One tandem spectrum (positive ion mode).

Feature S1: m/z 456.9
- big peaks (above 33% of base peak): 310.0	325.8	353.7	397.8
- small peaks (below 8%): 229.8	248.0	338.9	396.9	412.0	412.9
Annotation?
Likely inorganic or metal-containing ion. Retention 83 s.

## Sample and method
Organism or sample type: Microcystis aeruginosa
Instrument: LCQ Classic
Dataset: Microcystis aeruginosa
Keywords: proteomics
